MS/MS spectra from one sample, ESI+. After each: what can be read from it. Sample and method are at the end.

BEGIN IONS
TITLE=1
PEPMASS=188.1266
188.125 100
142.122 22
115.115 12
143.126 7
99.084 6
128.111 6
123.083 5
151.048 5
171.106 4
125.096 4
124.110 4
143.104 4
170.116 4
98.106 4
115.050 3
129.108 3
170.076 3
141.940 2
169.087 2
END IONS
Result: Neutral losses: H2O to 170.116, CH3NO to 143.104, CH2O2 to 142.122, CH2O2 + H2O to 124.110. RT = 117 s

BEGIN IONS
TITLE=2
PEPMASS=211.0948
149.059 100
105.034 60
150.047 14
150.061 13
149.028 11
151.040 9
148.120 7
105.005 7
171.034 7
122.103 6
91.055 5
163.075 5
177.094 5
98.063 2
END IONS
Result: Likely 2-(2-Hydroxyethoxy)ethyl benzoate, O=C(OCCOCCO)c1ccccc1 (C11H14O4, [M+H]+). Likely class: Benzene and substituted derivatives. (p = 0.73). RT = 114 s.
Ranked candidates for C11H14O4 [M+H]+: 2-(2-Hydroxyethoxy)ethyl benzoate, O=C(OCCOCCO)c1ccccc1 0.73; something else 0.27
Peaks: 91.055: C7H7+; 105.034: C7H5O+ benzoyl; 149.059: C9H9O2+ loss of C2H6O2; 151.040: C8H7O3+ loss of C3H8O; 163.075: C10H11O2+ loss of CH4O2

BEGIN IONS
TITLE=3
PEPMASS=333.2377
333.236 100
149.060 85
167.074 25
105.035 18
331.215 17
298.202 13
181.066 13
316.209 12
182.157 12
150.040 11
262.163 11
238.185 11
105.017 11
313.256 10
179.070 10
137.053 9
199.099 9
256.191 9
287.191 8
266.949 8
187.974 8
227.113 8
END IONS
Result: Neutral losses: H2O + NH3 to 298.202. By mass alone: 105.017 C3H5O4+. RT = 112 s

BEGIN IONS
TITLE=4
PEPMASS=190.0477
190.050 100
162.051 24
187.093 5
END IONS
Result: The ion is C10H8NO3+. This scan alone may not settle the call. RT = 111 s

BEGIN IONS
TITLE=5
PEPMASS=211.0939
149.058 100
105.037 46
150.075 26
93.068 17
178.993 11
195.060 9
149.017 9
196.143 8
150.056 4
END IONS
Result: Best ion formula, uncertain: C11H15O4+. This scan alone may not settle the call. Some main peaks are unassigned, so the spectrum may be mixed. RT = 92 s

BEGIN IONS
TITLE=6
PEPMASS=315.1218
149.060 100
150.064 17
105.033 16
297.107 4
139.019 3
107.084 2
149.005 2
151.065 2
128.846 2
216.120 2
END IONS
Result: Likely Diethylene glycol dibenzoate, O=C(OCCOCCOC(=O)c1ccccc1)c1ccccc1 (C18H18O5, [M+H]+). This scan alone may not settle the call. (p = 0.87). RT = 118 s.
Ranked candidates for C18H18O5 [M+H]+: Diethylene glycol dibenzoate, O=C(OCCOCCOC(=O)c1ccccc1)c1ccccc1 0.87; something else 0.13
Peaks: 105.033: C7H5O+ benzoyl; 149.060: C9H9O2+

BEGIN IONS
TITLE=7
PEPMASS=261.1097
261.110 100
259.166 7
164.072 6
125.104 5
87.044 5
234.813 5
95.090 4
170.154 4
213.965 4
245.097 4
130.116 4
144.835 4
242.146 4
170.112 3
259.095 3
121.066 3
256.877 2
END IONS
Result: Best ion formula, uncertain: C13H18NaO4+. Another ion of the same compound would help confirm this. RT = 118 s

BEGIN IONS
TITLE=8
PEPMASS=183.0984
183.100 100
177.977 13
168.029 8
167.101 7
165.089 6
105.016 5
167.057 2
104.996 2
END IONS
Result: Reads as inorganic or metal-containing ion. This scan alone may not settle the call. (p = 0.74). RT = 103 s

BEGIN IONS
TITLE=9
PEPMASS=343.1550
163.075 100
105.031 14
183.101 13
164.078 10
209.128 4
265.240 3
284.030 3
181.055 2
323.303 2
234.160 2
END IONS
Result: Tentatively Di(propylene glycol) dibenzoate, CC(COCC(C)OC(=O)c1ccccc1)OC(=O)c1ccccc1 or a related isomer (C20H22O5, [M+H]+). (p = 0.59). RT = 88 s.
Ranked candidates for C20H22O5 [M+H]+: Di(propylene glycol) dibenzoate, CC(COCC(C)OC(=O)c1ccccc1)OC(=O)c1ccccc1 0.30; 2-(2-benzoyloxypropoxy)propyl benzoate, CC(COC(=O)c1ccccc1)OCC(C)OC(=O)c1ccccc1 0.20; 3-(3-benzoyloxypropoxy)propyl benzoate, O=C(OCCCOCCCOC(=O)c1ccccc1)c1ccccc1 0.10; 3-(2-benzoyloxypropoxy)propyl benzoate, CC(COCCCOC(=O)c1ccccc1)OC(=O)c1ccccc1 0.04; something else 0.36
Peaks: 163.075: C10H11O2+; 183.101: C10H15O3+

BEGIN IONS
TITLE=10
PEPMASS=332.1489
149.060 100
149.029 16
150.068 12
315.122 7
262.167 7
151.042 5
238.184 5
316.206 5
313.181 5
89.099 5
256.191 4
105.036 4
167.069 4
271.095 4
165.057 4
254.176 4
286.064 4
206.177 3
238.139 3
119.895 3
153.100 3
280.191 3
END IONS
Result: Likely Diethylene glycol dibenzoate, O=C(OCCOCCOC(=O)c1ccccc1)c1ccccc1 (C18H18O5, [M+NH4]+). Likely class: Benzene and substituted derivatives. This scan alone may not settle the call. (p = 0.85). RT = 109 s.
Ranked candidates for C18H18O5 [M+NH4]+: Diethylene glycol dibenzoate, O=C(OCCOCCOC(=O)c1ccccc1)c1ccccc1 0.85; something else 0.15
Peaks: 149.060: C9H9O2+; 315.122: C18H19O5+ loss of NH3

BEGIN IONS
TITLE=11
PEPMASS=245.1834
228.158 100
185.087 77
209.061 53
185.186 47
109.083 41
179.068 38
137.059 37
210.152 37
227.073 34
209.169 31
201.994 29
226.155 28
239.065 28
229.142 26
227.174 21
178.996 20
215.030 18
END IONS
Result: Best ion formula, uncertain: C12H25N2O3+. This spectrum alone may not be enough to confirm it. RT = 107 s

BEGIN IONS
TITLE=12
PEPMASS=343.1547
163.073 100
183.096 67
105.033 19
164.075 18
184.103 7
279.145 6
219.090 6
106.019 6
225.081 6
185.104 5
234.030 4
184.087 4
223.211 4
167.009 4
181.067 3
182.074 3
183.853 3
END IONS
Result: Best ion formula, uncertain: C20H23O5+. This scan alone may not settle the call. Some main peaks are unassigned, so the spectrum may be mixed. RT = 85 s

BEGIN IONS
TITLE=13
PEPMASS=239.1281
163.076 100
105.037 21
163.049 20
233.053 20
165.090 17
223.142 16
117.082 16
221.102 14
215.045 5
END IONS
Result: C13H19O4+; most likely C13H18O4 as [M+H]+. No structure assigned. Likely class: Benzene and substituted derivatives. This scan alone may not settle the call. (p = 0.88). RT = 95 s.
Peaks: 163.076: C10H11O2+ loss of C3H8O2; 165.090: C10H13O2+ loss of C3H6O2

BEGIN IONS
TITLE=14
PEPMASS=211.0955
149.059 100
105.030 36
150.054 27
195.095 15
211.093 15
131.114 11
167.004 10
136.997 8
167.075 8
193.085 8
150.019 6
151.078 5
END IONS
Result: [M+H]+ of C11H14O4; best candidate, uncertain: 2-(2-Hydroxyethoxy)ethyl benzoate, O=C(OCCOCCO)c1ccccc1. This scan alone may not settle the call. (p = 0.52). RT = 106 s.
Ranked candidates for C11H14O4 [M+H]+: 2-(2-Hydroxyethoxy)ethyl benzoate, O=C(OCCOCCO)c1ccccc1 0.52; 2-(1-hydroxyethoxy)ethyl benzoate, CC(O)OCCOC(=O)c1ccccc1 0.03; something else 0.45
Peaks: 149.059: C9H9O2+ loss of C2H6O2; 193.085: C11H13O3+ loss of H2O

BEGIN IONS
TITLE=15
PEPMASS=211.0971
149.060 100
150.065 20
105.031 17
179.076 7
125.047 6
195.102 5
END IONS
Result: Likely 2-(2-Hydroxyethoxy)ethyl benzoate, O=C(OCCOCCO)c1ccccc1 (C11H14O4, [M+H]+). Likely class: Benzene and substituted derivatives. This scan alone may not settle the call. (p = 0.74). RT = 85 s.
Ranked candidates for C11H14O4 [M+H]+: 2-(2-Hydroxyethoxy)ethyl benzoate, O=C(OCCOCCO)c1ccccc1 0.74; something else 0.26
Peaks: 149.060: C9H9O2+ loss of C2H6O2

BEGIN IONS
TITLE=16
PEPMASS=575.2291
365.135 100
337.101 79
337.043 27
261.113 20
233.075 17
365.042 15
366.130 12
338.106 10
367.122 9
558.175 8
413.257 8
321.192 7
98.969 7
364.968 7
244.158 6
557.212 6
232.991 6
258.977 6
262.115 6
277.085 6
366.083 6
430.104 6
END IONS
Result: Best ion formula, uncertain: C31H36NaO9+. This scan alone may not settle the call. (p = 0.70). RT = 99 s.
Peaks: 98.969: CNaO4+; 261.113: C15H17O4+; 321.192: C15H29O7+; 337.101: C18H18NaO5+; 557.212: C31H34NaO8+ loss of H2O

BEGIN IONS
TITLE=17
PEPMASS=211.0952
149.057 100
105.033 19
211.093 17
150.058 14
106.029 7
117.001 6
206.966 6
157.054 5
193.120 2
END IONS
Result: The ion is C11H15O4+. This scan alone may not settle the call. Some main peaks are unassigned, so the spectrum may be mixed. RT = 97 s

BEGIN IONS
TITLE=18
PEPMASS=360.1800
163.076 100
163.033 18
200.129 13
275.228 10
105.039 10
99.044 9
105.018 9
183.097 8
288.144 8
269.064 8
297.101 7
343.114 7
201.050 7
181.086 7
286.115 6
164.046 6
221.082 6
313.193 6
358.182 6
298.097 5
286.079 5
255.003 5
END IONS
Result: Likely Di(propylene glycol) dibenzoate, CC(COCC(C)OC(=O)c1ccccc1)OC(=O)c1ccccc1 or a close isomer (C20H22O5, [M+NH4]+). Likely class: Benzene and substituted derivatives. This scan alone may not settle the call. (p = 0.79). RT = 110 s.
Ranked candidates for C20H22O5 [M+NH4]+: Di(propylene glycol) dibenzoate, CC(COCC(C)OC(=O)c1ccccc1)OC(=O)c1ccccc1 0.46; 2-(2-benzoyloxypropoxy)propyl benzoate, CC(COC(=O)c1ccccc1)OCC(C)OC(=O)c1ccccc1 0.19; 2-(1-benzoyloxypropan-2-yloxy)propyl benzoate, CC(COC(=O)c1ccccc1)OC(C)COC(=O)c1ccccc1 0.09; 3-(3-benzoyloxypropoxy)propyl benzoate, O=C(OCCCOCCCOC(=O)c1ccccc1)c1ccccc1 0.08; something else 0.18
Peaks: 99.044: C5H7O2+; 105.018: C3H5O4+; 163.076: C10H11O2+; 181.086: C10H13O3+; 200.129: C10H18NO3+; 221.082: C12H13O4+

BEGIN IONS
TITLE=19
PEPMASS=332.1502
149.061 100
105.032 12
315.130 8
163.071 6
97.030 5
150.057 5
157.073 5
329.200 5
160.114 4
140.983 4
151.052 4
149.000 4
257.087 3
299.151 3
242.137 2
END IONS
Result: Likely Diethylene glycol dibenzoate, O=C(OCCOCCOC(=O)c1ccccc1)c1ccccc1 (C18H18O5, [M+NH4]+). Likely class: Benzene and substituted derivatives. (p = 0.83). RT = 92 s.
Ranked candidates for C18H18O5 [M+NH4]+: Diethylene glycol dibenzoate, O=C(OCCOCCOC(=O)c1ccccc1)c1ccccc1 0.83; something else 0.17
Peaks: 97.030: C5H5O2+; 105.032: C7H5O+ benzoyl; 149.061: C9H9O2+; 160.114: C11H14N+

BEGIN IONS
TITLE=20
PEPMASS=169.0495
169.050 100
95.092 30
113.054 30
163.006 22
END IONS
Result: Best ion formula, uncertain: C8H9O4+. This scan alone may not settle the call. RT = 110 s

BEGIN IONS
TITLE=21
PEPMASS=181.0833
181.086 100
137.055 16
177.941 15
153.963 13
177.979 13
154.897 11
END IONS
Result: Best ion formula, uncertain: C10H13O3+. This scan alone may not settle the call. RT = 105 s

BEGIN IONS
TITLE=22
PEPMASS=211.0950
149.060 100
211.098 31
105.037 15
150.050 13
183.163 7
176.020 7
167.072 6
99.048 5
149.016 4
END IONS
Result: Likely 2-(2-Hydroxyethoxy)ethyl benzoate, O=C(OCCOCCO)c1ccccc1 (C11H14O4, [M+H]+). Likely class: Benzene and substituted derivatives. This scan alone may not settle the call. (p = 0.77). RT = 83 s.
Ranked candidates for C11H14O4 [M+H]+: 2-(2-Hydroxyethoxy)ethyl benzoate, O=C(OCCOCCO)c1ccccc1 0.77; something else 0.23
Peaks: 149.060: C9H9O2+ loss of C2H6O2; 167.072: C9H11O3+ loss of C2H4O; 211.098: C11H15O4+ precursor

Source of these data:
Organism or sample type: Homo sapiens
Instrument: maXis
Study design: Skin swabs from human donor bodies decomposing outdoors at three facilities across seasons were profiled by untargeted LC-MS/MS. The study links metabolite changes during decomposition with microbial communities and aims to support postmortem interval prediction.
This injection: material: skin swab; treatment: decomposition of donor body outdoors; method: reverse phase C18, positive ESI, maXis II; clinical group: deceased; extract: 80% methanol
Data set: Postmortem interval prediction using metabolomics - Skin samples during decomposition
